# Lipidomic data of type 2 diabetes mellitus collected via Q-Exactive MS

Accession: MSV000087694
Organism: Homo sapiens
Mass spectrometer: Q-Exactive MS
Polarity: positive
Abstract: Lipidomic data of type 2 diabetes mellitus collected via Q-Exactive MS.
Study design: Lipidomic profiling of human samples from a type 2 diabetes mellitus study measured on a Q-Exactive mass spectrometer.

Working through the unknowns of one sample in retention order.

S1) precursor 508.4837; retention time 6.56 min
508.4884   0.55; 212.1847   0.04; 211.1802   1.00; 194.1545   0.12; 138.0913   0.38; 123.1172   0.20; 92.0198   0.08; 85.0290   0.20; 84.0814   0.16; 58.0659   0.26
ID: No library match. No formula scored well. Low-mass fragments fit 138.0913 C8H12NO+, 123.1172 C9H15+, 85.0290 C4H5O2+, 84.0814 C5H10N+. Commonly read as 84.0814 (lysine or pipecolate immonium), though other structures fit.

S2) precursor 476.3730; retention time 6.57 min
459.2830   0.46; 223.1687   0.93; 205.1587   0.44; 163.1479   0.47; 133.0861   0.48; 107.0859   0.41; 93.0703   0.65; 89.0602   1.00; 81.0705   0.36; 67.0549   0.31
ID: Best ion formula, uncertain: C29H50NO4+. (p = 0.74).
Assigned peaks: 205.1587 C14H21O+; 163.1479 C12H19+; 107.0859 C8H11+; 93.0703 C7H9+; 81.0705 C6H9+; 67.0549 C5H7+

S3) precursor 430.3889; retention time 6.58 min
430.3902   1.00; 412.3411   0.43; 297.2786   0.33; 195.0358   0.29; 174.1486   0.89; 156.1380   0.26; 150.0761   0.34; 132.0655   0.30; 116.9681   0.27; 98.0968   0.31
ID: Ion C25H52NO4+, likely [M+H]+ of C25H51NO4; structure open. (p = 0.78).
Structure candidates for C25H51NO4 [M+H]+, most likely first: CCCCCCCCCCCCCCCC(=O)OC(C)CN(CC(C)O)CC(C)O (in silico), p=0.12; something else, p=0.88
Assigned peaks: 430.3902 precursor; 297.2786 C19H37O2+; 174.1486 C9H20NO2+; 156.1380 C9H18NO+; 150.0761 C5H12NO4+; 132.0655 C5H10NO3+; 98.0968 C6H12N+
